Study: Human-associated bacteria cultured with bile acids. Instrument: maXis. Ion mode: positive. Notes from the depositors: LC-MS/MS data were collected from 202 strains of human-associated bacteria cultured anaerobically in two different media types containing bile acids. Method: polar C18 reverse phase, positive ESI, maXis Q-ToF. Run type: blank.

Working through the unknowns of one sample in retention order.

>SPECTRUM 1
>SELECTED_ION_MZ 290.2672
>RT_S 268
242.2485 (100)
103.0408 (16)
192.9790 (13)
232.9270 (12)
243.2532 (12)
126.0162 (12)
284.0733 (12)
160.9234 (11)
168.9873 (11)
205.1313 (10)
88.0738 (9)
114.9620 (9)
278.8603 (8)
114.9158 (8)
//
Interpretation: Composition C16H36NO3+; not identified further. This scan alone may not settle the call.

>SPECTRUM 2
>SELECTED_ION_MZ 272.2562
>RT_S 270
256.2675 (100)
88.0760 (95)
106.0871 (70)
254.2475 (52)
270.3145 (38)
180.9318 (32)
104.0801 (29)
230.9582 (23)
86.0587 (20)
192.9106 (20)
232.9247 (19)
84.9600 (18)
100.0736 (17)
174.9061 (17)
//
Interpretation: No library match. No formula scored well.

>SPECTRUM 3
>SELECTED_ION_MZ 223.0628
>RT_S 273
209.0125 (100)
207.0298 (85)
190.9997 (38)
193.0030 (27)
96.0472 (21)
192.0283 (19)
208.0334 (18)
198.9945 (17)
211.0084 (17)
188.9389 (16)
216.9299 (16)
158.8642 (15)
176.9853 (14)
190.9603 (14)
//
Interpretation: Ion formula probably C9H19S3+. This scan alone may not settle the call. Some main peaks are unassigned, so the spectrum may be mixed.

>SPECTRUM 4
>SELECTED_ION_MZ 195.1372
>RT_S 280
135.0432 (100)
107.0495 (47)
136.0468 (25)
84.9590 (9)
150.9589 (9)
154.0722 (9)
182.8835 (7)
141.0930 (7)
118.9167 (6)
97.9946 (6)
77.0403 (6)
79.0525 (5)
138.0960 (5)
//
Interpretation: Ion formula probably C12H19O2+. This scan alone may not settle the call. Some main peaks are unassigned, so the spectrum may be mixed.

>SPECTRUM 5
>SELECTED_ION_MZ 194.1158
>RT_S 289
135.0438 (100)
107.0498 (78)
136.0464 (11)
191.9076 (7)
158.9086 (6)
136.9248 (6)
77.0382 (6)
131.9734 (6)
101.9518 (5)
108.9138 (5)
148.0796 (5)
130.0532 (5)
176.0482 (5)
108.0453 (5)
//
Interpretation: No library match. No formula scored well. Fragments with one fitting formula: 77.0382 C6H5+.

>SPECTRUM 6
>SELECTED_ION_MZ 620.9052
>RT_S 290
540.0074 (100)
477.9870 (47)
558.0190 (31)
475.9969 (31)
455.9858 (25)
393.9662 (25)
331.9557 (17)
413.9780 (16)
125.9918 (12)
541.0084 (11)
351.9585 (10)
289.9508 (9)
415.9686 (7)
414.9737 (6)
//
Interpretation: Likely inorganic or metal-containing ion.

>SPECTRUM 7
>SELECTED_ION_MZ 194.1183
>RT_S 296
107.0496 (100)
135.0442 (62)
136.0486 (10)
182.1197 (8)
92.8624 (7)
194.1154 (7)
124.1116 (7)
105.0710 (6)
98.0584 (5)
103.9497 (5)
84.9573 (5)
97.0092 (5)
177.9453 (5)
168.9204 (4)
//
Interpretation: Ion formula probably C11H16NO2+. This scan alone may not settle the call.
Structure candidates, most likely first: (4-carboxyphenyl)methyl-trimethylazanium, C[N+](C)(C)Cc1ccc(C(=O)O)cc1 as [M]+, p=0.11 | 2-phenyl-2-(trimethylazaniumyl)acetate, C[N+](C)(C)C(C(=O)[O-])c1ccccc1 as [M+H]+, p=0.03 | C[N+](C)(C)CC(=O)c1ccc(O)cc1 as [M]+ (in silico), p=0.03 | none of these, p=0.83

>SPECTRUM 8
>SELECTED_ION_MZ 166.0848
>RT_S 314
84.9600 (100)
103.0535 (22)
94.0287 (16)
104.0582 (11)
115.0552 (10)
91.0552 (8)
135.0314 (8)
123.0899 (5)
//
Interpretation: Main product ions: 103.0535 C8H7+, 94.0287 C5H4NO+, 91.0552 C7H7+. Ion formula probably C9H12NO2+. Some main peaks are unassigned, so the spectrum may be mixed.

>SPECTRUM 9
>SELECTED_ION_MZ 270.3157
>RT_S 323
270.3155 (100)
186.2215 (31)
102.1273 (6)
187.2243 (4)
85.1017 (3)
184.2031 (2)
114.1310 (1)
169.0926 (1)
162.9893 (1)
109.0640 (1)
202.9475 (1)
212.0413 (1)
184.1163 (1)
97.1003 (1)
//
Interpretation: Composition C18H40N+; not identified further. This scan alone may not settle the call.

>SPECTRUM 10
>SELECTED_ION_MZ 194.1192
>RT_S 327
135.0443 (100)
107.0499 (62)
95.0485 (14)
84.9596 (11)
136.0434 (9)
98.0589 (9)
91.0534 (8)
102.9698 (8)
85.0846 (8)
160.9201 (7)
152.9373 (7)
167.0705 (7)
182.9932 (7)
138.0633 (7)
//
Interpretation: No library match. No formula scored well. Fragments with one fitting formula: 107.0499 C7H7O+.

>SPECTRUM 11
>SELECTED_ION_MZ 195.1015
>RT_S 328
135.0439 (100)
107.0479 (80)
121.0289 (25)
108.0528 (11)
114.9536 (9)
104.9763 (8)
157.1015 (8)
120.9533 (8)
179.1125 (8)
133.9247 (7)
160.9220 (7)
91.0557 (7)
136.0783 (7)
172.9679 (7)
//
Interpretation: Main product ions: 135.0439 C8H7O2+, 121.0289 C7H5O2+. Likely formula C11H14O3 ([M+H]+, ion C11H15O3+).

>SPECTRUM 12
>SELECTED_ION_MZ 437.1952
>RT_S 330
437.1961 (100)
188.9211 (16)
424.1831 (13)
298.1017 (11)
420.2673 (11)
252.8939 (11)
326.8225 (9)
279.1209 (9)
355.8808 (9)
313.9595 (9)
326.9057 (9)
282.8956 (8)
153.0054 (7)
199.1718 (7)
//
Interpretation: Ion formula probably C24H30NaO6+. This scan alone may not settle the call.

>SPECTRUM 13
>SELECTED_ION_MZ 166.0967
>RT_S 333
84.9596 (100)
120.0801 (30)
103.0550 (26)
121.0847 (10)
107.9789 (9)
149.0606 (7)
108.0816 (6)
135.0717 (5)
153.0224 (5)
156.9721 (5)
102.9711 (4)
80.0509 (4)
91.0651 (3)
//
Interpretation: Ion formula probably C8H12N3O+. This scan alone may not settle the call. Some main peaks are unassigned, so the spectrum may be mixed.

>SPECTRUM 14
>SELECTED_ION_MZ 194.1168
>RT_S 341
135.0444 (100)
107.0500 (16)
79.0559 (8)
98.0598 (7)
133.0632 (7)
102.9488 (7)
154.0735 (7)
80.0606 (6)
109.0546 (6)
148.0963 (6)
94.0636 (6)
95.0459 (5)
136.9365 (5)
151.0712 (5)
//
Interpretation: Composition C11H16NO2+; not identified further. This scan alone may not settle the call.

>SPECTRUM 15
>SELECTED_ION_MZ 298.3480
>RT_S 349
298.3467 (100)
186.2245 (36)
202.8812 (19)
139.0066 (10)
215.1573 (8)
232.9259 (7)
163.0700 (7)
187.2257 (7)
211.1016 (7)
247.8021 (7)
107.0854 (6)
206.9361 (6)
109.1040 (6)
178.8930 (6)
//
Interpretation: Ion formula probably C20H44N+. This scan alone may not settle the call.

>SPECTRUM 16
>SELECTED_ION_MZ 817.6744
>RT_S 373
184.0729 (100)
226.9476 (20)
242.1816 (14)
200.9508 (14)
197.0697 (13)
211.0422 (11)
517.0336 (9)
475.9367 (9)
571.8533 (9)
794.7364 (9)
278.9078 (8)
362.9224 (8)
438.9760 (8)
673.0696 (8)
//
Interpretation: Tentatively the lipid PC O-38:2 (C46H90NO7P, [M+NH4]+). This scan alone may not settle the call.

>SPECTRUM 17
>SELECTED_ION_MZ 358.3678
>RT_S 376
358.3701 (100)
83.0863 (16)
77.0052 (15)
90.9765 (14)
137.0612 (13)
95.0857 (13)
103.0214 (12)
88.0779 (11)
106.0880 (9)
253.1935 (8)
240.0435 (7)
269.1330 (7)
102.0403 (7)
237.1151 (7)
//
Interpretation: Fragment formulas: 95.0857 C7H11+, 83.0863 C6H11+. Ion formula probably C22H48NO2+.

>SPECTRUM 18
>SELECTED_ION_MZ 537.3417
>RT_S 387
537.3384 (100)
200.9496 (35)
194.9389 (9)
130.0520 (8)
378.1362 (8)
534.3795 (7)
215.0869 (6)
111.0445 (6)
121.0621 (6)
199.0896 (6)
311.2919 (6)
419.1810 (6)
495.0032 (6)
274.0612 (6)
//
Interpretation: Ion formula probably C28H50NaO8+. This scan alone may not settle the call.

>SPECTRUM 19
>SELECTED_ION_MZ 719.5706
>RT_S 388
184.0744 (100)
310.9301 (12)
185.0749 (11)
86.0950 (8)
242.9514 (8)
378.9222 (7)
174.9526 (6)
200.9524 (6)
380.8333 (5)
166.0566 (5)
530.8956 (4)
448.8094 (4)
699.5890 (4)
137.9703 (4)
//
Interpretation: Likely formula C39H79N2O7P ([M+H]+, ion C39H80N2O7P+). Class: Glycerophospholipids.

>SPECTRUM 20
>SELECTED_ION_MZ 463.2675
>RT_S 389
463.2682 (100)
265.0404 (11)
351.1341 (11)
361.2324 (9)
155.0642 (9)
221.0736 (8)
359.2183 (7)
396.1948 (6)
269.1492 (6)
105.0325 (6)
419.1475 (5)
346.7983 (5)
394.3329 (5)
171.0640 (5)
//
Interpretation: Ion formula probably C24H40NaO7+. This scan alone may not settle the call.

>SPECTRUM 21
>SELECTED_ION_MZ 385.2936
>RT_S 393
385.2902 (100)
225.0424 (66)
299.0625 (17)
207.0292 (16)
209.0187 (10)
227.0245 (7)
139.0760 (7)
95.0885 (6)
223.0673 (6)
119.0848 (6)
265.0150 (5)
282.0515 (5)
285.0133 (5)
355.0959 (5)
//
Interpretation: Likely siloxane background ion. This scan alone may not settle the call.

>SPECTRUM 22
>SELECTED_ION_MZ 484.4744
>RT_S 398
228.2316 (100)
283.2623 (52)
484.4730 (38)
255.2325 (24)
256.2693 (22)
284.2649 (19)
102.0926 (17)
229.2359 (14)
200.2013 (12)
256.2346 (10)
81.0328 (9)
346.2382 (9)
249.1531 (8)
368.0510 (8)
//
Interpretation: Ion formula probably C30H62NO3+. This scan alone may not settle the call.

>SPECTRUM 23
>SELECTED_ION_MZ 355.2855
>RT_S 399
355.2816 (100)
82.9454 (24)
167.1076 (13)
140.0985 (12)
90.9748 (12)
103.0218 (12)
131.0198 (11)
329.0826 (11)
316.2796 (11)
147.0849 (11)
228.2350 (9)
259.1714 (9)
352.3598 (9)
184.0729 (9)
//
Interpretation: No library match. No formula scored well. Fragments with one fitting formula: 167.1076 C10H15O2+.

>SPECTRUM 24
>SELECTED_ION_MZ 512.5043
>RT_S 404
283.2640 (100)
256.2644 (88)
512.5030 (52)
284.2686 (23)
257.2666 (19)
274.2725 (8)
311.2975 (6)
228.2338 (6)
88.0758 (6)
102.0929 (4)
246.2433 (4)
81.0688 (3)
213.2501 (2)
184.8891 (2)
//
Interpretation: Composition C32H66NO3+; not identified further. This scan alone may not settle the call.

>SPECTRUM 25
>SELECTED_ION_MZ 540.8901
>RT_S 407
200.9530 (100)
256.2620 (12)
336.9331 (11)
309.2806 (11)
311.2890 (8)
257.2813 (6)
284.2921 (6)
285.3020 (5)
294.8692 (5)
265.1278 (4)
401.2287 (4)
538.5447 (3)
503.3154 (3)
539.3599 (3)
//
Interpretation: Likely inorganic or metal-containing ion. This scan alone may not settle the call.

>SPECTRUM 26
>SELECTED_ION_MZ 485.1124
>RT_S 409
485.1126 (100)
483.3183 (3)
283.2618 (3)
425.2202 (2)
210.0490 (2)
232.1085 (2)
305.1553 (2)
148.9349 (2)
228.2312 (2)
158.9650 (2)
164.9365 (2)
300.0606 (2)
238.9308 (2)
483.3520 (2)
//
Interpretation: Ion formula probably C23H21F3N2NaO3S+. Another ion of the same compound would help confirm this.

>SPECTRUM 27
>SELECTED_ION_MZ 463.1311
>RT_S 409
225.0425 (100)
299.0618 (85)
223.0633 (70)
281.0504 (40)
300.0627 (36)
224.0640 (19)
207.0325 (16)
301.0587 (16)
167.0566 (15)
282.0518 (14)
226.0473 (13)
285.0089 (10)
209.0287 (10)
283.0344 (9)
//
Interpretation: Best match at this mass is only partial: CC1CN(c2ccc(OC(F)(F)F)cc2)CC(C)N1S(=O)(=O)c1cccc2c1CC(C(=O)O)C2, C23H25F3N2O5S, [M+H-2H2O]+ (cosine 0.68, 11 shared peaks). No formula scored well.

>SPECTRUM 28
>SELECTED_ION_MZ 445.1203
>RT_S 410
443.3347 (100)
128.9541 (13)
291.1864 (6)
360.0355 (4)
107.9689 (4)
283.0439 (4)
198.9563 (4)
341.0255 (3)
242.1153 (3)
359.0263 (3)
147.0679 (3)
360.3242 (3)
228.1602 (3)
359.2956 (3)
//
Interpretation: Ion formula probably C23H20F3N2O2S+. Another ion of the same compound would help confirm this. Some main peaks are unassigned, so the spectrum may be mixed.

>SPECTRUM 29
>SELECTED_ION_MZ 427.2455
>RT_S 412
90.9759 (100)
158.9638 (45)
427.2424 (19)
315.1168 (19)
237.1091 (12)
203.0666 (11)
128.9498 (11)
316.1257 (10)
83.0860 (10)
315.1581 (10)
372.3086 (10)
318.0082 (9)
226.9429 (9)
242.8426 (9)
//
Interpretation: Ion formula probably C24H36NaO5+. This scan alone may not settle the call. Some main peaks are unassigned, so the spectrum may be mixed.
